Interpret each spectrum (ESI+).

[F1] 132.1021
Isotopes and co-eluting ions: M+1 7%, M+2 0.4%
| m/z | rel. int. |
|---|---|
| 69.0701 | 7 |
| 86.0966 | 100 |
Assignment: [M+H]+ of C6H13NO2; a weak lead is Isoleucine, CCC(C)C(N)C(=O)O or something close to it. Likely class: Carboxylic acids and derivatives. (p = 0.53). RT = 455 s Energy setting: 57.
Ranked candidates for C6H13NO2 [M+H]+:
- Isoleucine, CCC(C)C(N)C(=O)O: 0.53
- Leucine, CC(C)CC(N)C(=O)O: 0.09
- Norleucine, CCCCC(N)C(=O)O: 0.03
- none of these: 0.35
Peaks:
- 86.0966: C5H12N+
- 69.0701: C5H9+

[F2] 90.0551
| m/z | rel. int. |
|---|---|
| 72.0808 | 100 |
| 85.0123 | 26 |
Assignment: The ion is C3H8NO2+. A better scan would help confirm this. Some main peaks are unassigned, so the spectrum may be mixed. RT = 456 s Energy setting: 57.

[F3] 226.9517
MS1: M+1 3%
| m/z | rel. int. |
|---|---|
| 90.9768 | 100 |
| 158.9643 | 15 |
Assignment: Reads as salt cluster ion (C3HO4F3Na3+). (p = 0.97). RT = 459 s Energy setting: 57.

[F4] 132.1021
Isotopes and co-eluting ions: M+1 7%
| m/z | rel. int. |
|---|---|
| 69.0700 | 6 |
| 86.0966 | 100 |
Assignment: [M+H]+ of C6H13NO2; a weak lead is Isoleucine, CCC(C)C(N)C(=O)O or something close to it. (p = 0.53). RT = 460 s Energy setting: 57.
Ranked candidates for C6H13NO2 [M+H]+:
- Isoleucine, CCC(C)C(N)C(=O)O: 0.53
- Leucine, CC(C)CC(N)C(=O)O: 0.09
- Norleucine, CCCCC(N)C(=O)O: 0.03
- none of these: 0.35
Peaks:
- 86.0966: C5H12N+
- 69.0700: C5H9+

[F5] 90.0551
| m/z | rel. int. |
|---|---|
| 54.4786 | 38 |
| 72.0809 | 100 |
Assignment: The ion is C3H8NO2+. A better scan would help confirm this. Some main peaks are unassigned, so the spectrum may be mixed. RT = 460 s Energy setting: 57.

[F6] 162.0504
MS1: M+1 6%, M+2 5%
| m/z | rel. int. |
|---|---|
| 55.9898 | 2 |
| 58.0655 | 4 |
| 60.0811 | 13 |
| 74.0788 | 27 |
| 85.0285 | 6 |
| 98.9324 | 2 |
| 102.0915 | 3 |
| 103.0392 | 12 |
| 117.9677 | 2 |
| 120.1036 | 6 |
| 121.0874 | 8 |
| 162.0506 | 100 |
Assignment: Small ions: 85.0285 C4H5O2+. No formula scored well. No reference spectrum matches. RT = 461 s Energy setting: 57.

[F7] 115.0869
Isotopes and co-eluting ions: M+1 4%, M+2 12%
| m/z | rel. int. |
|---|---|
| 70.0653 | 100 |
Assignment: The ion is C5H11N2O+. A better scan would help confirm this. (p = 0.98). RT = 461 s Energy setting: 57.
Ranked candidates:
- 3-aminopiperidin-2-one, NC1CCCNC1=O as [M+H]+: 0.31
- Ornithine, NCCCC(N)C(=O)O as [M+H-H2O]+: 0.25
- prolinamide, NC(=O)C1CCCN1 as [M+H]+: 0.06
- none of these: 0.38
Peaks:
- 70.0653: C4H8N+

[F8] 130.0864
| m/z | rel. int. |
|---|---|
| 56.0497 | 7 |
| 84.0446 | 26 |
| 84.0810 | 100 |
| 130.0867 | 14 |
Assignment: [M+H]+ of C6H11NO2; best candidate, uncertain: Pipecolic acid, O=C(O)C1CCCCN1. (p = 0.70). RT = 461 s Energy setting: 57.
Ranked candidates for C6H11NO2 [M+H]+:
- Pipecolic acid, O=C(O)C1CCCCN1: 0.70
- none of these: 0.30
Peaks:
- 130.0867: C6H12NO2+ (precursor)
- 84.0810: C5H10N+
- 84.0446: C4H6NO+
- 56.0497: C3H6N+

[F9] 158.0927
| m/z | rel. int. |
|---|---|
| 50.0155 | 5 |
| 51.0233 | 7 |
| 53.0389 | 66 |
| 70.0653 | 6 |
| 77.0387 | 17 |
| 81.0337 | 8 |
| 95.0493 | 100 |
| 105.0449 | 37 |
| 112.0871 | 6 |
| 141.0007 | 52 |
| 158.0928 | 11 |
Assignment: Likely formula C6H11N3O2 ([M+H]+, ion C6H12N3O2+). The spectrum may be mixed. RT = 462 s Energy setting: 57.

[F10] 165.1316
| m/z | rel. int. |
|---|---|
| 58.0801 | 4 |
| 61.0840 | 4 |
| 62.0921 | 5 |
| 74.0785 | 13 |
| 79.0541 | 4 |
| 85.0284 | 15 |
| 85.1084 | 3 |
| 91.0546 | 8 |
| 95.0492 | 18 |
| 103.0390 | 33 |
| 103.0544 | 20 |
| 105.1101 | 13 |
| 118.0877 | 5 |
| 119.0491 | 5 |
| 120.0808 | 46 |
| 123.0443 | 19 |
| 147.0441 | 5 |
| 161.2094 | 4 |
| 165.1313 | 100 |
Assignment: No formula scored well. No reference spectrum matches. The spectrum may be mixed. RT = 462 s Energy setting: 57.

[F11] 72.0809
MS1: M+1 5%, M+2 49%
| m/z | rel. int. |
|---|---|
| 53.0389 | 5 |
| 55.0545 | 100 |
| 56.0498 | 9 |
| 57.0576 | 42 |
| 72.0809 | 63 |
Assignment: Likely formula C4H9N ([M+H]+, ion C4H10N+). (p = 0.92). RT = 462 s Energy setting: 57.
Ranked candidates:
- Pyrrolidine, C1CCNC1 as [M+H]+: 0.42
- 1-amino-2-methylpropan-2-ol, CC(C)(O)CN as [M+H-H2O]+: 0.05
- none of these: 0.53
Peaks:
- 72.0809: C4H10N+ (precursor)
- 56.0498: C3H6N+
- 55.0545: C4H7+

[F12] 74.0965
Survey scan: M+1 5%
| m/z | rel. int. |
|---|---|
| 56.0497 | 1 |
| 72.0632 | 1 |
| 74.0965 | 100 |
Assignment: Tentative composition C4H12N+. A better scan would help confirm this. RT = 464 s Energy setting: 57.

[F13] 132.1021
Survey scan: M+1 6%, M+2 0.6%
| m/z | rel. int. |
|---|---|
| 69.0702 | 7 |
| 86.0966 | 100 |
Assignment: [M+H]+ of C6H13NO2; a weak lead is Isoleucine, CCC(C)C(N)C(=O)O or something close to it. (p = 0.53). RT = 465 s Energy setting: 57.
Ranked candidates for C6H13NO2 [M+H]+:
- Isoleucine, CCC(C)C(N)C(=O)O: 0.53
- Leucine, CC(C)CC(N)C(=O)O: 0.09
- Norleucine, CCCCC(N)C(=O)O: 0.03
- none of these: 0.35
Peaks:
- 86.0966: C5H12N+
- 69.0702: C5H9+

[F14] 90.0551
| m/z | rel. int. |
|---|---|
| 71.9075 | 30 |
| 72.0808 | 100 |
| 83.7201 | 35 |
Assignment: The ion is C3H8NO2+. A better scan would help confirm this. Some main peaks are unassigned, so the spectrum may be mixed. RT = 465 s Energy setting: 57.

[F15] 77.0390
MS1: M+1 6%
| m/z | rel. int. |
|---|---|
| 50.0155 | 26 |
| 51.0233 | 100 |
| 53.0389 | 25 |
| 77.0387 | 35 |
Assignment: [M+H-H2O]+ of C6H6O; best candidate, uncertain: Phenol, Oc1ccccc1. (p = 0.61). RT = 466 s Energy setting: 57.
Ranked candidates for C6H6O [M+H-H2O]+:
- Phenol, Oc1ccccc1: 0.61
- none of these: 0.39
Peaks:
- 77.0387: C6H5+ (precursor)
- 51.0233: C4H3+
- 50.0155: C4H2+•

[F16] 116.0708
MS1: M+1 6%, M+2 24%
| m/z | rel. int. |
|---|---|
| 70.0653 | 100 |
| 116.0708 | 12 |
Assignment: Likely formula C5H9NO2 ([M+H]+, ion C5H10NO2+). A better scan would help confirm this. (p = 0.71). RT = 467 s Energy setting: 57.
Ranked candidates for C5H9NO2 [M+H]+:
- Proline, O=C(O)C1CCCN1: 0.31
- none of these: 0.69
Peaks:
- 116.0708: C5H10NO2+ (precursor)
- 70.0653: C4H8N+

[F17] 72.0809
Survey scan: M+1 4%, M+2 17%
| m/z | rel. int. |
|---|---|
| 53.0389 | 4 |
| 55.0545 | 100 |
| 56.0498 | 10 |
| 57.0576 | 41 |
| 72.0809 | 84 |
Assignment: Likely formula C4H9N ([M+H]+, ion C4H10N+). (p = 0.92). RT = 467 s Energy setting: 57.
Ranked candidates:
- Pyrrolidine, C1CCNC1 as [M+H]+: 0.42
- 1-amino-2-methylpropan-2-ol, CC(C)(O)CN as [M+H-H2O]+: 0.05
- none of these: 0.53
Peaks:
- 72.0809: C4H10N+ (precursor)
- 56.0498: C3H6N+
- 55.0545: C4H7+

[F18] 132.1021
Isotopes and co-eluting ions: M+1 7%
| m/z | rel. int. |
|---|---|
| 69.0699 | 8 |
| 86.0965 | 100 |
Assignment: [M+H]+ of C6H13NO2; a weak lead is Isoleucine, CCC(C)C(N)C(=O)O or something close to it. (p = 0.53). RT = 469 s Energy setting: 57.
Ranked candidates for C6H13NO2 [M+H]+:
- Isoleucine, CCC(C)C(N)C(=O)O: 0.53
- Leucine, CC(C)CC(N)C(=O)O: 0.09
- Norleucine, CCCCC(N)C(=O)O: 0.03
- none of these: 0.35
Peaks:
- 86.0965: C5H12N+
- 69.0699: C5H9+

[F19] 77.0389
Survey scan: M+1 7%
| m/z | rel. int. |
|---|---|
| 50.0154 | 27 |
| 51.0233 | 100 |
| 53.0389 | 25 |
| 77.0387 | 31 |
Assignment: The ion is C6H5+. May be an in-source fragment. (p = 0.91). RT = 471 s Energy setting: 57.
Peaks:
- 77.0387: C6H5+ (precursor)
- 51.0233: C4H3+
- 50.0154: C4H2+•

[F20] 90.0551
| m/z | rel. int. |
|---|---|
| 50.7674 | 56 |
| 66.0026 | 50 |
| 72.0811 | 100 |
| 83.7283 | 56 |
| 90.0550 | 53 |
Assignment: The ion is C3H8NO2+. A better scan would help confirm this. Some main peaks are unassigned, so the spectrum may be mixed. RT = 474 s Energy setting: 57.

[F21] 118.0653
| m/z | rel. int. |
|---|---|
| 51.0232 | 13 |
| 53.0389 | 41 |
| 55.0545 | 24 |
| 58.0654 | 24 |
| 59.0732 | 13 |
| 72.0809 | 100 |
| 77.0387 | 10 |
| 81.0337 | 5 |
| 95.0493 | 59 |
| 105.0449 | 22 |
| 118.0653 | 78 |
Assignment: The ion is C8H8N+. The spectrum may be mixed. RT = 476 s Energy setting: 57.

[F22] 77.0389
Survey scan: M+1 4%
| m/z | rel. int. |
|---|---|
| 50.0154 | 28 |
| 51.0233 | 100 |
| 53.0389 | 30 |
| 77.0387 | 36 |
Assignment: The ion is C6H5+. May be an in-source fragment. (p = 0.91). RT = 476 s Energy setting: 57.
Peaks:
- 77.0387: C6H5+ (precursor)
- 51.0233: C4H3+
- 50.0154: C4H2+•

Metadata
Study organism: Eggerthella lenta
Instrument: Thermo Q Exactive HF hybrid Orbitrap
Sample metadata: sample: HR_2243_TP4i_1; arg group: HR; time point: TP4
Dataset: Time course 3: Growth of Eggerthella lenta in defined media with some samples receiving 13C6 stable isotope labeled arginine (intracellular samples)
